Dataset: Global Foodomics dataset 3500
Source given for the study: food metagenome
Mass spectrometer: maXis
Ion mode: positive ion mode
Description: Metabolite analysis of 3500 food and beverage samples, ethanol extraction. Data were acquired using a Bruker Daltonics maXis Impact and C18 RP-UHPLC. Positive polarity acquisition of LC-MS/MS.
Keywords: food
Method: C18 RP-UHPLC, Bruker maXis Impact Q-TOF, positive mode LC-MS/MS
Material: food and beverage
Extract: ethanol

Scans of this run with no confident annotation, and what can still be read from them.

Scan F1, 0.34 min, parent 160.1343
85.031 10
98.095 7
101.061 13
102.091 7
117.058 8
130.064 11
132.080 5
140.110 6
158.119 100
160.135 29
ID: The ion is C8H18NO2+. A better scan would help confirm this.

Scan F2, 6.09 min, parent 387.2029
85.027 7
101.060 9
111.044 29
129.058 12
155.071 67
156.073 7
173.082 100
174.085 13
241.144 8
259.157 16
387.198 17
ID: [M+H]+ of C19H30O8; best candidate, uncertain: CC1(C)COC(=O)CCCCC(=O)OCCOC(=O)CCCCC(=O)OC1. Class: Carboxylic acids and derivatives. Confidence 0.67.
Fragment ions: 259.157 C13H23O5+ (loss of C6H8O3); 241.144 C13H21O4+ (loss of C6H10O4); 173.082 C8H13O4+; 155.071 C8H11O3+; 111.044 C6H7O2+; 101.060 C5H9O2+
Structure candidates for C19H30O8 [M+H]+, most likely first: CC1(C)COC(=O)CCCCC(=O)OCCOC(=O)CCCCC(=O)OC1, p=0.67; none of these, p=0.33

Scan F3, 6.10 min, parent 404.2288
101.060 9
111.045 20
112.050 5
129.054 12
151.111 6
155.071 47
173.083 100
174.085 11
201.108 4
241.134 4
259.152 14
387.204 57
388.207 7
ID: Ion formula probably C19H34NO8+. This ion alone may not settle the call. Confidence 0.81.
Fragment ions: 387.204 C19H31O8+ (loss of NH3); 155.071 C8H11O3+; 129.054 C6H9O3+; 111.045 C6H7O2+; 101.060 C5H9O2+

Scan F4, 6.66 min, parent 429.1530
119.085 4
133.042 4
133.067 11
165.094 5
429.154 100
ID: The ion is C21H26NaO8+. This ion alone may not settle the call.

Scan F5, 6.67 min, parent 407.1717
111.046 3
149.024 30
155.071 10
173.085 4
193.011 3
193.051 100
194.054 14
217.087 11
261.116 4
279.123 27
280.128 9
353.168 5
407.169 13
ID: Ion C21H27O8+, likely [M+H]+ of C21H26O8; structure open. Class: Carboxylic acids and derivatives. Confidence 0.70.
Fragment ions: 407.169 C21H27O8+ (precursor); 279.123 C15H19O5+ (loss of C6H8O3); 217.087 C13H13O3+ (loss of C8H14O5); 193.051 C10H9O4+; 155.071 C8H11O3+; 149.024 C8H5O3+
Structure candidates for C21H26O8 [M+H]+, most likely first: CC1(C)COC(=O)CCCCC(=O)OCCOC(=O)c2ccccc2C(=O)OC1, p=0.15; CC1(C)COC(=O)CCCCC(=O)OCCOC(=O)c2ccc(cc2)C(=O)OC1 (in silico), p=0.05; none of these, p=0.80

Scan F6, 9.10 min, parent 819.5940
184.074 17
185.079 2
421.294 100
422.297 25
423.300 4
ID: Ion formula probably C46H85NaO8P+. This ion alone may not settle the call. Confidence 0.57.
Fragment ions: 421.294 C23H42NaO5+; 184.074 C9H12O4+•
